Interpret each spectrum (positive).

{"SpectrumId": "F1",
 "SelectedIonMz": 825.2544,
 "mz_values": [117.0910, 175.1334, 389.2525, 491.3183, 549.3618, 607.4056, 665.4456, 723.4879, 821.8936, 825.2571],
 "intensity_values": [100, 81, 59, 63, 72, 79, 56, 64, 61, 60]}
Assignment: No confident match or formula. tR 710 s.

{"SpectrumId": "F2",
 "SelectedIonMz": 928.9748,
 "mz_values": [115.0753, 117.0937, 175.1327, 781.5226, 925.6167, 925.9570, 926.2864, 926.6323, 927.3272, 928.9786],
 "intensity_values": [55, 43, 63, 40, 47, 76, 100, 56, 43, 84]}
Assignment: Unassigned. tR 741 s.

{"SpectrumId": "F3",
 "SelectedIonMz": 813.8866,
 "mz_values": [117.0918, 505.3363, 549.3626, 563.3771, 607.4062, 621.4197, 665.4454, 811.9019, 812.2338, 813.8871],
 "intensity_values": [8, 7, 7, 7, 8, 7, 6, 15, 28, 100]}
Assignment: Fragments with one fitting formula: 117.0918 C6H13O2+. tR 728 s.

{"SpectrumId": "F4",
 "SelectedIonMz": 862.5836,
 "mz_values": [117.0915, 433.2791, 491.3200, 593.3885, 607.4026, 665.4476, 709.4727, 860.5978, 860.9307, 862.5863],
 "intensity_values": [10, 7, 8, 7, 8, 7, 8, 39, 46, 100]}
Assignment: Fragments with one fitting formula: 117.0915 C6H13O2+. tR 721 s.

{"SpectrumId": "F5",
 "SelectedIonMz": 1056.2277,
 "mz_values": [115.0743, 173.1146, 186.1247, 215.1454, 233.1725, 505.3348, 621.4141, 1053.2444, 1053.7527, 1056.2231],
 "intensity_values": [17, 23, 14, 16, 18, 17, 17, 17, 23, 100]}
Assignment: No annotation. tR 695 s.

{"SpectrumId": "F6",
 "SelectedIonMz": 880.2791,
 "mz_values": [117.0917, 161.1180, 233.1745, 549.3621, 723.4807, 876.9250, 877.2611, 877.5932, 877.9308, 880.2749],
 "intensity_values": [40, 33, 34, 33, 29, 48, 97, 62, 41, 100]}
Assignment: Fragments with one fitting formula: 117.0917 C6H13O2+. tR 743 s.

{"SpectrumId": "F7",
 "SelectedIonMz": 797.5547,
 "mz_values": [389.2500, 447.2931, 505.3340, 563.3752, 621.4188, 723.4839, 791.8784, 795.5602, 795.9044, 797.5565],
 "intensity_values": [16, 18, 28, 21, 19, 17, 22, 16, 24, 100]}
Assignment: Unassigned. tR 751 s.

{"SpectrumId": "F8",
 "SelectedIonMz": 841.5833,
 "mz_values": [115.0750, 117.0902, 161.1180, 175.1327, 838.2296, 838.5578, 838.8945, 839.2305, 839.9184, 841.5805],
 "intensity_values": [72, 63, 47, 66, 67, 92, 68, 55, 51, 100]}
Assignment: Unknown. tR 687 s.

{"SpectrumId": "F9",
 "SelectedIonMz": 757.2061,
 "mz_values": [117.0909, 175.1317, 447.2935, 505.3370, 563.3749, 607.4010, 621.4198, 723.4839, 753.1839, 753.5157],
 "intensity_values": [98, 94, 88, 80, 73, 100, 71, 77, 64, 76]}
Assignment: No confident match or formula. tR 690 s.

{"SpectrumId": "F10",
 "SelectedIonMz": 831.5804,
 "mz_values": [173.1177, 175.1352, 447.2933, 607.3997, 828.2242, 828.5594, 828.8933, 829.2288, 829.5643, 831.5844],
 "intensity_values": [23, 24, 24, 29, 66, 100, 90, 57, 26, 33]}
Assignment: No annotation. tR 745 s.

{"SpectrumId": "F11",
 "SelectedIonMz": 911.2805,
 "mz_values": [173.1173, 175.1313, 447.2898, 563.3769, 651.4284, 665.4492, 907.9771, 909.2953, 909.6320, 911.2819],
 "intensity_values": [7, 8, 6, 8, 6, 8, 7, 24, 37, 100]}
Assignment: No annotation. tR 739 s.

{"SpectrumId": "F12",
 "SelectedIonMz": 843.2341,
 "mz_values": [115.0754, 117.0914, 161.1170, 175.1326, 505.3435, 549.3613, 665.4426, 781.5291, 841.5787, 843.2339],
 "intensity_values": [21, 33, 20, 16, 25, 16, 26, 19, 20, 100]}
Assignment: Fragments with one fitting formula: 117.0914 C6H13O2+. tR 727 s.

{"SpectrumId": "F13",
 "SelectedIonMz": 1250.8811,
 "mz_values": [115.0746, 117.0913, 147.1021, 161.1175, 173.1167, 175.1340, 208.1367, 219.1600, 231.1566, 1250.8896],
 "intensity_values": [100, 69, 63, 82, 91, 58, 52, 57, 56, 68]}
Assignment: Fragments with one fitting formula: 147.1021 C7H15O3+, 117.0913 C6H13O2+. tR 692 s.

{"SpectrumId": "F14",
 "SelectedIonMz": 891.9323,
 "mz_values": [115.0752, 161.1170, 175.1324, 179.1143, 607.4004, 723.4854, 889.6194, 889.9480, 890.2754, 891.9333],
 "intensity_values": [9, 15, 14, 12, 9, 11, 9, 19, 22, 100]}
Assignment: Unknown. tR 716 s.

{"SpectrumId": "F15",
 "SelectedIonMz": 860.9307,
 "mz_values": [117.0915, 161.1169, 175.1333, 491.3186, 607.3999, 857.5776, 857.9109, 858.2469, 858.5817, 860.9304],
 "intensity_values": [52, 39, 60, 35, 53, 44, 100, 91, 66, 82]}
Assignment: Fragments with one fitting formula: 117.0915 C6H13O2+. tR 714 s.

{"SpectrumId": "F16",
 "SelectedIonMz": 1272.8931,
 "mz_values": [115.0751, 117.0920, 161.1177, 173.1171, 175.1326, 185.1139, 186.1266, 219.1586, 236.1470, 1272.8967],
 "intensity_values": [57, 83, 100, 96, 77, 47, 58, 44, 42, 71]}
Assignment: Fragments with one fitting formula: 117.0920 C6H13O2+. tR 681 s.

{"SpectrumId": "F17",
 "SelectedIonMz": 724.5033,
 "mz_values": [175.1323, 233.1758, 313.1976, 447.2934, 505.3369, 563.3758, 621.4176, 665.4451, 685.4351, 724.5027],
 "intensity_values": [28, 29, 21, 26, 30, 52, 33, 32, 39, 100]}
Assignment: No confident match or formula. tR 680 s.

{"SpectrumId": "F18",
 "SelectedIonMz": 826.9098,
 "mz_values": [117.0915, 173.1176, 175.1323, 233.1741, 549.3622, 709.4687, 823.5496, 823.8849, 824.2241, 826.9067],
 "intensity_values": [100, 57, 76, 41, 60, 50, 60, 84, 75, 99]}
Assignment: Fragments with one fitting formula: 117.0915 C6H13O2+. tR 704 s.

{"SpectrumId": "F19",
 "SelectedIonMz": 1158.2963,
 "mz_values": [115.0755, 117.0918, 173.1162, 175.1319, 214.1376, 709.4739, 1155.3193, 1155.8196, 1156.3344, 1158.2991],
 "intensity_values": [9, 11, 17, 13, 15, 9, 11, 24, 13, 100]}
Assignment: Fragments with one fitting formula: 117.0918 C6H13O2+. tR 741 s.

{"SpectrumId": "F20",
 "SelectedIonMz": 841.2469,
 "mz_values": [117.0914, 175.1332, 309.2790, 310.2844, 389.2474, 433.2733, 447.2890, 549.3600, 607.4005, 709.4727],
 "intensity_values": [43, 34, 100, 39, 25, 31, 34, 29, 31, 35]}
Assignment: Fragments with one fitting formula: 117.0914 C6H13O2+. tR 733 s.

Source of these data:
Organism or sample type: Cyanobacteria
Instrument: maXis
Title: Cyanobacteria Plate 32 33 34
Keywords: cyanobacterial extracts
